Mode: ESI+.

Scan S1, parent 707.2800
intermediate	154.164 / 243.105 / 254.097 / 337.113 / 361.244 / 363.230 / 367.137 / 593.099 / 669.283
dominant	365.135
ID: Ion formula probably C40H44NaO10+. This ion alone may not settle the call. Retention time: 8.2 min.

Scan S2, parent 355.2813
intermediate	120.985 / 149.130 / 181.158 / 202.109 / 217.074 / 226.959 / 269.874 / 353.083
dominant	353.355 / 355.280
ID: No confident formula. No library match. Retention time: 8.9 min.

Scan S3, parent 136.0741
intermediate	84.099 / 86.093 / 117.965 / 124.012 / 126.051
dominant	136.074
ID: Ion formula probably C6H11NNaO+. A better scan would help confirm this. Retention time: 8.0 min.

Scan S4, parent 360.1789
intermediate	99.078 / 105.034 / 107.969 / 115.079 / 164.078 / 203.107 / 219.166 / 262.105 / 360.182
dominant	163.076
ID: Ion formula probably C20H26NO5+. A better scan would help confirm this. Retention time: 8.3 min.

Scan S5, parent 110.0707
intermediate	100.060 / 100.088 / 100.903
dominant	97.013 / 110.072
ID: Ion formula probably C5H8N3+. A better scan would help confirm this. Retention time: 7.7 min.

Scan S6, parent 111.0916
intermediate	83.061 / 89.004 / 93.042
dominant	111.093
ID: Ion formula probably C6H11N2+. Retention time: 9.2 min.

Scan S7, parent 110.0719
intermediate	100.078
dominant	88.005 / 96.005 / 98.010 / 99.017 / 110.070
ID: Ion formula probably C5H8N3+. A better scan would help confirm this. Much of the strong signal is not assigned to this ion. Retention time: 7.7 min.

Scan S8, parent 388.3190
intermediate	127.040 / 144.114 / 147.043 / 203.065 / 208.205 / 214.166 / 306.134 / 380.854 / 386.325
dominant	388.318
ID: No confident formula. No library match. Retention time: 8.7 min.

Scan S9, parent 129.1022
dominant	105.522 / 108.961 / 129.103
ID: Ion formula probably C6H13N2O+. A better scan would help confirm this. Retention time: 7.7 min.

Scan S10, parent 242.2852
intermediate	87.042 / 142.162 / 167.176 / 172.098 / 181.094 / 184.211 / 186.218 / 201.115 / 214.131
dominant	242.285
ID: Ion formula probably C16H36N+. A better scan would help confirm this. Retention time: 9.3 min.

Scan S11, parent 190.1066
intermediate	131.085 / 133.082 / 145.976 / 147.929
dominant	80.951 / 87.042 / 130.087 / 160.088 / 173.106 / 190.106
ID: Composition C8H16NO4+; not identified further. A better scan would help confirm this. Retention time: 7.9 min.

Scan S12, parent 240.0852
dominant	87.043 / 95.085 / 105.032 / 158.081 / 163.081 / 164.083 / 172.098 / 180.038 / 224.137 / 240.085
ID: Fragments with one fitting formula: 87.043 C4H7O2+. Tentative formulas, best first: C11H14NO5+ (54% of fragment height). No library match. Retention time: 8.6 min.

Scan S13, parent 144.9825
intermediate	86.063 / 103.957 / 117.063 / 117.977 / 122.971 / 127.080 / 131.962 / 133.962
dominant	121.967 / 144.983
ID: Reads as iron adduct ion (FeC3H7NO2+). Confidence 0.95. Retention time: 8.8 min.

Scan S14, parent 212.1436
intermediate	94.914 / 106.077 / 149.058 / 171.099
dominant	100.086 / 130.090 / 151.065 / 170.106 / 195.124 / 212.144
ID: Ion formula probably C15H18N+. A better scan would help confirm this. Much of the strong signal is not assigned to this ion. Retention time: 8.8 min.

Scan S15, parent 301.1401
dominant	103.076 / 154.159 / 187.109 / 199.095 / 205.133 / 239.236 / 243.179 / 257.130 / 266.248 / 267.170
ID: Fragments with one fitting formula: 154.159 C10H20N+. No confident formula. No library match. Retention time: 8.3 min.

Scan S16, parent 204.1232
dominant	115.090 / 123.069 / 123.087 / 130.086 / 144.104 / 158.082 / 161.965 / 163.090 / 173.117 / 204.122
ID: Ion formula probably C9H18NO4+. This spectrum alone may not be enough to confirm it. Retention time: 8.1 min.

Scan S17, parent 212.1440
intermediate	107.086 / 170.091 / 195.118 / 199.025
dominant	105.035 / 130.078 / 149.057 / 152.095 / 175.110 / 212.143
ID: Neutral losses: NH3 to 195.118. Fragments with one fitting formula: 107.086 C8H11+. No confident formula. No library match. Retention time: 7.7 min.

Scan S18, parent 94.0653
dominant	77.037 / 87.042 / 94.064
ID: Ion formula probably C6H8N+. Possibly formed in the source. Confidence 0.62. Retention time: 9.2 min.
Peaks: 77.037 = C6H5+ (loss of NH3) | 94.064 = C6H8N+ precursor

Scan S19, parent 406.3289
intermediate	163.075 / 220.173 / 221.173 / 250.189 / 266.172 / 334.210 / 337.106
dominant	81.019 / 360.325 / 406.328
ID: Composition C23H45NNaO3+; not identified further. This ion alone may not settle the call. Retention time: 7.9 min.

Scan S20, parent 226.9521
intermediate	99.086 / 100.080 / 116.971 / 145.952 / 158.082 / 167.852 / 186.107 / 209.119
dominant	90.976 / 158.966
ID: Likely inorganic or metal-containing ion. A better scan would help confirm this. Confidence 0.72. Retention time: 9.3 min.

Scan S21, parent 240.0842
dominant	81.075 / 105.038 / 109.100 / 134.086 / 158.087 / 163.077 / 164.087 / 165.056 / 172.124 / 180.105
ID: No confident formula. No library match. Retention time: 7.6 min.

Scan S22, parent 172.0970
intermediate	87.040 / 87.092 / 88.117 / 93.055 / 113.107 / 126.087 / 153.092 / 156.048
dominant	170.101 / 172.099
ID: No confident formula. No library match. Retention time: 8.8 min.

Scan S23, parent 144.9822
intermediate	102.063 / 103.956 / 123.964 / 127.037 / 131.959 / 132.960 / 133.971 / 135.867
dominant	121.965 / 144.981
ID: Reads as iron adduct ion (FeC3H7NO2+). A better scan would help confirm this. Confidence 0.93. Retention time: 8.2 min.

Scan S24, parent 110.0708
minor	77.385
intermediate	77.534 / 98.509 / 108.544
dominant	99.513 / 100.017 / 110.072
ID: Ion formula probably C5H8N3+. A better scan would help confirm this. Retention time: 8.8 min.

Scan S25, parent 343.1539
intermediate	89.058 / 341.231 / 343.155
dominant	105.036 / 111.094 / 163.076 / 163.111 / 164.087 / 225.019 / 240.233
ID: Ion formula probably C20H23O5+. Much of the strong signal is not assigned to this ion. Retention time: 8.4 min.

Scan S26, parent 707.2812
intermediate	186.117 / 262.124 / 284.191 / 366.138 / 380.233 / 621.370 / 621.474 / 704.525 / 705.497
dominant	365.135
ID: [2M+Na]+ of C20H22O5; a weak lead is Di(propylene glycol) dibenzoate, CC(COCC(C)OC(=O)c1ccccc1)OC(=O)c1ccccc1 or something close to it. This ion alone may not settle the call. Confidence 0.65. Retention time: 9.5 min.

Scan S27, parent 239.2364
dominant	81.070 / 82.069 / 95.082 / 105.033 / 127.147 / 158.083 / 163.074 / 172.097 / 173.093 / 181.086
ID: Ion formula probably C16H31O+. A better scan would help confirm this. Much of the strong signal is not assigned to this ion. Retention time: 8.3 min.

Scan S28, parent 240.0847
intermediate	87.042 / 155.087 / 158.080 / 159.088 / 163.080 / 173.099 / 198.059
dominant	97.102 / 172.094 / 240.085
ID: Fragments with one fitting formula: 155.087 C12H11+, 97.102 C7H13+. No confident formula. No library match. Retention time: 9.7 min.

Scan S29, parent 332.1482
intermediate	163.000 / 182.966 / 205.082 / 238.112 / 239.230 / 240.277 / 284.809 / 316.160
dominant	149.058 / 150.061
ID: Ion formula probably C18H22NO5+. A better scan would help confirm this. Much of the strong signal is not assigned to this ion. Retention time: 9.3 min.

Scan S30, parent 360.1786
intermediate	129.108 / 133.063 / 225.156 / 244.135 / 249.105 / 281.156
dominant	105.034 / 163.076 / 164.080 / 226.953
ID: Ion formula probably C20H26NO5+. A better scan would help confirm this. Retention time: 9.5 min.

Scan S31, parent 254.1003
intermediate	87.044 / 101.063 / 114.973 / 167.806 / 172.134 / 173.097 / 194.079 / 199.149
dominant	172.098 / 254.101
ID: Tentatively 2-[acetyl(2-acetyloxyethyl)amino]ethyl acetate, CC(=O)OCCN(CCOC(C)=O)C(C)=O (C10H17NO5, [M+Na]+). Class: Carboxylic acids and derivatives. A better scan would help confirm this. Confidence 0.55. Retention time: 9.2 min.
Candidates for C10H17NO5 [M+Na]+, with the chance of each: 2-[acetyl(2-acetyloxyethyl)amino]ethyl acetate, CC(=O)OCCN(CCOC(C)=O)C(C)=O 55% | other 45%
Peaks: 87.044 = C4H7O2+ | 172.098 = C8H14NO3+ (loss of C2H3NaO2) | 194.079 = C8H13NNaO3+ (loss of C2H4O2) | 254.101 = C10H17NNaO5+ precursor

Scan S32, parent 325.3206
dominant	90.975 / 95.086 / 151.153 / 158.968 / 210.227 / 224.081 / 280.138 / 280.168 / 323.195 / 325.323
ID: Fragments with one fitting formula: 95.086 C7H11+. No confident formula. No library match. Retention time: 8.8 min.

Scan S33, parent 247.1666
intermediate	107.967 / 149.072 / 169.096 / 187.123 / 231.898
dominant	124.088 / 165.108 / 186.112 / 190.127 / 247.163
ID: Possibly a dimer of the ion at 124.088. Tentative formulas, best first: C11H23N2O4+ (46% of fragment height). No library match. Retention time: 8.7 min.

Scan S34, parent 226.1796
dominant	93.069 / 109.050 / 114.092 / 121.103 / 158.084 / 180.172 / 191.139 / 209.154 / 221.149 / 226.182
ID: Ion formula probably C13H24NO2+. Retention time: 7.7 min.

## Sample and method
Organism: Homo sapiens
MS platform: maXis (Bruker Daltonics maXis series)
Preparation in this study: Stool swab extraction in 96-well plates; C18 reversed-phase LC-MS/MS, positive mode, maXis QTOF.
Material: human stool
Study: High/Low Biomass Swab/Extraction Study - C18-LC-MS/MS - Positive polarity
